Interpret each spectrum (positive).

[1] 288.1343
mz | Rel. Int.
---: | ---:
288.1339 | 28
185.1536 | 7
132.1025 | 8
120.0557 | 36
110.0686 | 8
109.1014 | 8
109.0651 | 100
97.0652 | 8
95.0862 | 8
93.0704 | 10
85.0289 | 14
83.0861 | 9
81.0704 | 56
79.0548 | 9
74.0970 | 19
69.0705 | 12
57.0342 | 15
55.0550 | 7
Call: Tentative formulas, best first: C15H18N3O3+, score 0.82. The first would be C15H17N3O3 as [M+H]+. Under C15H18N3O3+: main product ions: 120.0557 C6H6N3+, 109.1014 C8H13+, 109.0651 C7H9O+, 97.0652 C6H9O+, 95.0862 C7H11+, 93.0704 C7H9+, 85.0289 C4H5O2+, 83.0861 C6H11+, 81.0704 C6H9+, 79.0548 C6H7+, 74.0970 C4H12N+, 69.0705 C5H9+, 57.0342 C3H5O+, 55.0550 C4H7+. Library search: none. Retention time: 5.1 min.

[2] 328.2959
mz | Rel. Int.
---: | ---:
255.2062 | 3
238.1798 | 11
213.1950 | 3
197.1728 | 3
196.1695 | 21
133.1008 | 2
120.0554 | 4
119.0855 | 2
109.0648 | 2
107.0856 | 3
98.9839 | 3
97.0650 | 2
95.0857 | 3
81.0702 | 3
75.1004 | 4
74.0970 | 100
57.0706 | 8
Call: By mass alone: 74.0970 C4H12N+. Tentative formulas, best first: C18H38N3O2+, score 0.21. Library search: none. Retention time: 5.1 min.

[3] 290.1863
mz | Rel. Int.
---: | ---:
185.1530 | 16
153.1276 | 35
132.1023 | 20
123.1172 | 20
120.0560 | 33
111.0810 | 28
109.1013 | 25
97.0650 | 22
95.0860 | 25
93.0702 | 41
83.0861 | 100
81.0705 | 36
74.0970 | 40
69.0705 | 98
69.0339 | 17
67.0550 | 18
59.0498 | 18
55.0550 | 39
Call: Tentative formulas, best first: C16H24N3O2+, score 0.62. The first would be C16H23N3O2 as [M+H]+. Under C16H24N3O2+: fragments: 153.1276 C10H17O+, 132.1023 C6H14NO2+, 123.1172 C9H15+, 120.0560 C6H6N3+, 111.0810 C7H11O+, 109.1013 C8H13+, 97.0650 C6H9O+, 95.0860 C7H11+, 93.0702 C7H9+, 83.0861 C6H11+, 81.0705 C6H9+, 74.0970 C4H12N+, 69.0705 C5H9+, 69.0339 C4H5O+, 67.0550 C5H7+, 59.0498 C3H7O+, 55.0550 C4H7+. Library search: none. Retention time: 5.0 min.

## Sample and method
Source given for the study: environmental samples
Mass spectrometer: Q Exactive HF
Preparation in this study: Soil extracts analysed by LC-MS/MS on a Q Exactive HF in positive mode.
Run details: method: positive mode LC-MS/MS, Q Exactive HF; material: forest soil; setting: forest
Title: Tuebingen Forest Soil Meta-Metabolome
